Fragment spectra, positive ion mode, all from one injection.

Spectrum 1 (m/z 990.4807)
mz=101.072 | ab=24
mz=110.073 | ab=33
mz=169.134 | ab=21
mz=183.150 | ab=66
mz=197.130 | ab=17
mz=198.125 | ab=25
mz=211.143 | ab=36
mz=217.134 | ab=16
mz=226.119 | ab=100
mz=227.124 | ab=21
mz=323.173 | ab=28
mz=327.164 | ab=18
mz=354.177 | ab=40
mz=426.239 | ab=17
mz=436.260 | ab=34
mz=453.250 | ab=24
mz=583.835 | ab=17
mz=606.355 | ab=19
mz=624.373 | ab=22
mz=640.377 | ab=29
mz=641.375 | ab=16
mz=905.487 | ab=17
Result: Small ions: 169.134 C9H17N2O+. Formula: undetermined. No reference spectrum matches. tR 321 s.

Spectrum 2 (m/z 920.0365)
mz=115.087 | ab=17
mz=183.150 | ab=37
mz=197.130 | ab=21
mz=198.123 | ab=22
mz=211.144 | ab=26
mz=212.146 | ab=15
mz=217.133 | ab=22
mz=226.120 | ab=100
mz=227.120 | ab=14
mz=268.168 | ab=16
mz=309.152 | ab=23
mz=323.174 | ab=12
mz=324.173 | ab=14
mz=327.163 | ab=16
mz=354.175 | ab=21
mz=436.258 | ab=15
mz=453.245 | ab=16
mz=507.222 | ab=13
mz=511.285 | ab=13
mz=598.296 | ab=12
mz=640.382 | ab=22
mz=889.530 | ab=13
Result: Small ions: 115.087 C5H11N2O+. Formula: undetermined. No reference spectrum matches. tR 322 s.

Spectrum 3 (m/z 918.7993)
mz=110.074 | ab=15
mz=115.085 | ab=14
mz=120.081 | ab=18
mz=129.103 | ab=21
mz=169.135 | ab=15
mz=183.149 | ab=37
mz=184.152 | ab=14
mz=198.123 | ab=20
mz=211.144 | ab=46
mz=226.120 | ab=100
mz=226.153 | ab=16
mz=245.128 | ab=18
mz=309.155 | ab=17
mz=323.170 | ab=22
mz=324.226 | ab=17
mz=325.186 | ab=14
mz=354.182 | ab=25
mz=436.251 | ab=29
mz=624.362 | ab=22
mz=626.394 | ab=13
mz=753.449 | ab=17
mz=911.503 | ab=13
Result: Small ions: 120.081 C8H10N+. Often a marker: 120.081 (phenylalanine immonium); isomers are possible. Formula: undetermined. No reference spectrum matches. tR 329 s.

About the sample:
Organism or sample type: Homo sapiens
Mass spectrometer: maXis
Study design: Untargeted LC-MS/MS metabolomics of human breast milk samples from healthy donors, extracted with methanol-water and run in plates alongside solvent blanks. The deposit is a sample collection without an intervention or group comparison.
Clinical group: healthy
Material: breast milk
Method: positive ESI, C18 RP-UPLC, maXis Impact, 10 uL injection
Extract: methanol-water (4:1)
MassIVE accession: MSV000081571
